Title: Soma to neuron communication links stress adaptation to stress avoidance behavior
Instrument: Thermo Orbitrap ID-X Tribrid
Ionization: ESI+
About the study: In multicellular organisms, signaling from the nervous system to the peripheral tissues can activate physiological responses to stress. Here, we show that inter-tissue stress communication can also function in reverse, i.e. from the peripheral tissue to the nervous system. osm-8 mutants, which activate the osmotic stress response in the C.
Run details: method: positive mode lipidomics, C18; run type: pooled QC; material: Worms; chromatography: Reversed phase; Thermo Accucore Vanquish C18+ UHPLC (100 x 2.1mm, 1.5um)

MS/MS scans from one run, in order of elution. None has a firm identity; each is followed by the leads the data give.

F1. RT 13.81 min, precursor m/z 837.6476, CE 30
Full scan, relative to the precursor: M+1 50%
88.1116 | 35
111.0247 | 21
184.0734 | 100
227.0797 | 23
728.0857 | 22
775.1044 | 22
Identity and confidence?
Tentatively the lipid PC O-40:6 (C48H86NO7P, [M+NH4]+).
Peak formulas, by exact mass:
- 88.1116 C5H14N+
- 184.0734 C5H15NO4P+
- 227.0797 C6H16N2O5P+

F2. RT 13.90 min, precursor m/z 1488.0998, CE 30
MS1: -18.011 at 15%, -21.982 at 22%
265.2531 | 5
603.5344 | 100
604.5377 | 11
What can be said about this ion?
Tentative composition C82H157N2O16P2+. Another ion of the same compound would help confirm this. Some main peaks are unassigned, so the spectrum may be mixed.

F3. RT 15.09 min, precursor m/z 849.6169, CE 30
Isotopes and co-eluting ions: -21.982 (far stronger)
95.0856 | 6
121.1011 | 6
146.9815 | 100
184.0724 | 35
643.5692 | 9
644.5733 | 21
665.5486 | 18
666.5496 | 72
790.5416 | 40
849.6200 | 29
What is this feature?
Precursor loses C3H9N to 790.5416. Low-mass fragments fit 121.1011 C9H13+, 95.0856 C7H11+.

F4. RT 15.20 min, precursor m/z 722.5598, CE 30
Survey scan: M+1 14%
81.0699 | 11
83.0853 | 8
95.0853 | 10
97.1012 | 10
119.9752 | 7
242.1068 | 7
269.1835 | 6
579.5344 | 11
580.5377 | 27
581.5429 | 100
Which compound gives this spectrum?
Tentative composition C39H79NO8P+. What was isolated is the M+2 isotope of that ion.

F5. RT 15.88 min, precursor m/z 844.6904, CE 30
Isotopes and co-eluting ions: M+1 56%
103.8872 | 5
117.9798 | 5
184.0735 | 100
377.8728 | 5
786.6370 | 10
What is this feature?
Tentative composition C47H95N3O7P+. Another ion of the same compound would help confirm this.
Peak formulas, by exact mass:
- 184.0735 C5H15NO4P+
- 786.6370 C45H89NO7P+

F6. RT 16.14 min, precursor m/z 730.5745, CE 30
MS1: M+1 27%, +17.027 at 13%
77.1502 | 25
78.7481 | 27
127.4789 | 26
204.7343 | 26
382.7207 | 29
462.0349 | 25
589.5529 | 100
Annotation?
The ion is C41H81NO7P+. Some main peaks are unassigned, so the spectrum may be mixed.

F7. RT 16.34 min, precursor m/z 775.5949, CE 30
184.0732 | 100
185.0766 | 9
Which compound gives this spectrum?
Tentative composition C42H84N2O8P+. Another ion of the same compound would help confirm this. The spectrum may be mixed.
Peak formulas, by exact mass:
- 184.0732 C5H15NO4P+

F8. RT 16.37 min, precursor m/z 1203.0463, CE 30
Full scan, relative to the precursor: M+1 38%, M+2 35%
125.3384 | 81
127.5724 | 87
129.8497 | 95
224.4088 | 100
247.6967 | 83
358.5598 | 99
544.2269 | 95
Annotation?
Tentative composition C74H140NO10+. Another ion of the same compound would help confirm this. Some main peaks are unassigned, so the spectrum may be mixed.

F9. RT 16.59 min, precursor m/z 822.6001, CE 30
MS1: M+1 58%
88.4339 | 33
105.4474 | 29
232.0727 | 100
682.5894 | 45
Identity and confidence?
Tentative composition C47H85NO8P+.
Peak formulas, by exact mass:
- 232.0727 C9H15NO4P+
- 682.5894 C41H81NO4P+

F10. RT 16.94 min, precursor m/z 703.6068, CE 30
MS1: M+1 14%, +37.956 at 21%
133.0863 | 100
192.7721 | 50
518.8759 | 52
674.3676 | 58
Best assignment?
Tentative composition C44H80NO5+. What was isolated is the M+1 isotope of that ion.

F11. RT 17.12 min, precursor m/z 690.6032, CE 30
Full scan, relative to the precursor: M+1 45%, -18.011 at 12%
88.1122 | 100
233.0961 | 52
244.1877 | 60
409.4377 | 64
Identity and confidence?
Tentative composition C43H80NO5+.

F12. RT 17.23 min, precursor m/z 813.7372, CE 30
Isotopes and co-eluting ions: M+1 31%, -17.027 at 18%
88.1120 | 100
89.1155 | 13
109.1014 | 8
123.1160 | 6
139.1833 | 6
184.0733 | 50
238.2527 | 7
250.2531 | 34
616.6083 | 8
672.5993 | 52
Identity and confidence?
Low-mass fragments fit 109.1014 C8H13+, 88.1120 C5H14N+.

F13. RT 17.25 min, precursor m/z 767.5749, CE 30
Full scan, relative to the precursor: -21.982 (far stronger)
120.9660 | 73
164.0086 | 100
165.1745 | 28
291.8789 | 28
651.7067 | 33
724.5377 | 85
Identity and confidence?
Tentative composition C42H82NNaO7P+.

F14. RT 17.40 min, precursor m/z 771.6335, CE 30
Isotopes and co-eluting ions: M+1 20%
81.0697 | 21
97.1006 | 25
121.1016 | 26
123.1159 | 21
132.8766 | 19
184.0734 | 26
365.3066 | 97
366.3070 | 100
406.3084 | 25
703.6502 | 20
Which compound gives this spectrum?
Low-mass fragments fit 97.1006 C7H13+, 81.0697 C6H9+.

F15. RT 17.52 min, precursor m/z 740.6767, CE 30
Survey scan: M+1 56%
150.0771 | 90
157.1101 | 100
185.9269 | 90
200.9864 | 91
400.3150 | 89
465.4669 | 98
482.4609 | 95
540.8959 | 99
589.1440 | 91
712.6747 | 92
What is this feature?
Tentative composition C45H90NO6+. Some main peaks are unassigned, so the spectrum may be mixed.

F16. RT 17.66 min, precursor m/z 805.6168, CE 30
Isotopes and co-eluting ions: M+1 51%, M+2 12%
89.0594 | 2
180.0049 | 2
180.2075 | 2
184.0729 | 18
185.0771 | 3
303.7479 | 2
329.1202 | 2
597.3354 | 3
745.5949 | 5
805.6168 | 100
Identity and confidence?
Precursor loses C2H4O2 to 745.5949. Low-mass fragments fit 89.0594 C4H9O2+.

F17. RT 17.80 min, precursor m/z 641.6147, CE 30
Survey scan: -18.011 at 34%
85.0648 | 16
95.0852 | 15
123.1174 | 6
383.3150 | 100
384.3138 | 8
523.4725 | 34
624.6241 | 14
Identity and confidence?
Low-mass fragments fit 95.0852 C7H11+, 85.0648 C5H9O+.

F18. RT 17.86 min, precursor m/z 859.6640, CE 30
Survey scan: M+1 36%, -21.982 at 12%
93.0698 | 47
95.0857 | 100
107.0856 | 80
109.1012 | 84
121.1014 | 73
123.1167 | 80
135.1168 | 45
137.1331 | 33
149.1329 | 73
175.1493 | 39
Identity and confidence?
Ion C55H88NO6+, likely [M+NH4]+ of C55H84O6; structure open. What was isolated is the M+1 isotope of that ion.

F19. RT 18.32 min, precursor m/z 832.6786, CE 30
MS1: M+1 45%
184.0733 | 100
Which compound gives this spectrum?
Ion C47H95NO8P+, likely [M+H]+ of C47H94NO8P; structure open. Class: Glycerophospholipids.
Peak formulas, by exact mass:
- 184.0733 C5H15NO4P+

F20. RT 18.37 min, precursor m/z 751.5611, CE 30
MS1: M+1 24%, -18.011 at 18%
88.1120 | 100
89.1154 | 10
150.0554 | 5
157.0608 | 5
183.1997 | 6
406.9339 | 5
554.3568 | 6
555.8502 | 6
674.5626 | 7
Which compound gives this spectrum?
Low-mass fragments fit 157.0608 C6H9N2O3+, 88.1120 C5H14N+.

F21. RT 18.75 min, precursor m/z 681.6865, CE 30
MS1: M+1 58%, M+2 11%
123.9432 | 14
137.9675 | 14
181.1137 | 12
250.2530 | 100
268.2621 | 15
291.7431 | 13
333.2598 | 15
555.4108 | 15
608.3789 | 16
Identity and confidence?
Tentatively the lipid Cer 43:1;O2 (C43H85NO3, [M+NH4]+).

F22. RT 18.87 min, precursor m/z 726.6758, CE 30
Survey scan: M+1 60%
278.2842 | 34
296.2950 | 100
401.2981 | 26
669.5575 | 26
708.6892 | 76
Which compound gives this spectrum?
Tentative composition C48H88NO3+.
Peak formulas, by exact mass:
- 278.2842 C19H36N+
- 296.2950 C19H38NO+

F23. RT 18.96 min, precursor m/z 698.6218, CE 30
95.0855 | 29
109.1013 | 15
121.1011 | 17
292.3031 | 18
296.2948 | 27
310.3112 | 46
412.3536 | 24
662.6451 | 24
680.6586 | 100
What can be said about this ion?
Low-mass fragments fit 121.1011 C9H13+, 109.1013 C8H13+, 95.0855 C7H11+. The spectrum may be mixed.

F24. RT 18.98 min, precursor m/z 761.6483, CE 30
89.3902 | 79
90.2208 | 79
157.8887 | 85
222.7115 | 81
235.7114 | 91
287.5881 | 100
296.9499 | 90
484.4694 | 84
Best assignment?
The ion is C47H86NO6+. What was isolated is the M+1 isotope of that ion.

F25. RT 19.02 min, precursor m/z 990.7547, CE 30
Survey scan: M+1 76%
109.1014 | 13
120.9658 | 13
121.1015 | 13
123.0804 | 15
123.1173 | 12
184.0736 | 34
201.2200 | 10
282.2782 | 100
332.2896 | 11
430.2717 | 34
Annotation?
Low-mass fragments fit 123.0804 C8H11O+, 109.1014 C8H13+.

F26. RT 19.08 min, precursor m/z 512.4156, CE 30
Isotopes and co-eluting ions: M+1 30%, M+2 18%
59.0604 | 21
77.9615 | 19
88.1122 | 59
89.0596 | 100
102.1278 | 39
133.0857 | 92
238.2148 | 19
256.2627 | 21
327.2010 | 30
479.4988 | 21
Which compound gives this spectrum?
Tentative composition C26H58NO8+.
Peak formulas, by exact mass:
- 89.0596 C4H9O2+
- 133.0857 C6H13O3+
- 256.2627 C16H34NO+
- 327.2010 C14H31O8+

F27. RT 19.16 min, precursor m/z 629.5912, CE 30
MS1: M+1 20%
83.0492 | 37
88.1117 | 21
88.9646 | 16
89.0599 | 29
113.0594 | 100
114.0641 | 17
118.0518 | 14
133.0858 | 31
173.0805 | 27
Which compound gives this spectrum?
Tentative composition C38H78NO5+. What was isolated is the M+1 isotope of that ion.

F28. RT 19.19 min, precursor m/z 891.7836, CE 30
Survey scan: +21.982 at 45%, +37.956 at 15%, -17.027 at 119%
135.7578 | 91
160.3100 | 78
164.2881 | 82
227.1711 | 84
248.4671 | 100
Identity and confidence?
Tentative composition C55H104NO7+. What was isolated is the M+1 isotope of that ion.

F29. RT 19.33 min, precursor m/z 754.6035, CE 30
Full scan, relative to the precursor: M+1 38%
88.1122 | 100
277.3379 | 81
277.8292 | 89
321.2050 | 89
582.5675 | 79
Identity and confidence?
The ion is C46H82NaO6+. What was isolated is the M+1 isotope of that ion.

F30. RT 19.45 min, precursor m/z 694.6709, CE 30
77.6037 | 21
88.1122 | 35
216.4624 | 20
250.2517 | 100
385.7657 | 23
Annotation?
Tentative composition C44H88NO4+.
Peak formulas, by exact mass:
- 88.1122 C5H14N+
- 250.2517 C17H32N+

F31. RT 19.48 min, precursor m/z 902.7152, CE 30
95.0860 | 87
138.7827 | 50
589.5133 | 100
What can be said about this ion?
Tentative composition C58H94NO6+. What was isolated is the M+2 isotope of that ion. The spectrum may be mixed.

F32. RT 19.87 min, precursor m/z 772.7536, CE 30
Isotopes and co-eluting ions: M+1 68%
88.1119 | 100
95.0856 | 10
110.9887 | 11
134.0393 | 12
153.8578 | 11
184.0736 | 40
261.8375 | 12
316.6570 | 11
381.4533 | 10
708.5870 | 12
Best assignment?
Low-mass fragments fit 95.0856 C7H11+, 88.1119 C5H14N+.

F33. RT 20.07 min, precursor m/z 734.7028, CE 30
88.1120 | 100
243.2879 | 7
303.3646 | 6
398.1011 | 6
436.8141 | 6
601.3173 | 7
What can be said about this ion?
Candidate ion formulas, none certain: C47H92NO4+, score 0.34. Low-mass fragments fit 88.1120 C5H14N+. The spectrum may be mixed.

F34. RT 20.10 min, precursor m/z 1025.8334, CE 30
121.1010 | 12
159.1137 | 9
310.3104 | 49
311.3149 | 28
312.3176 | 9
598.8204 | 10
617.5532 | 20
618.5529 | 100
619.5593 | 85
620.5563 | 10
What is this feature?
The ion is C60H115NO9P+. What was isolated is the M+1 isotope of that ion.
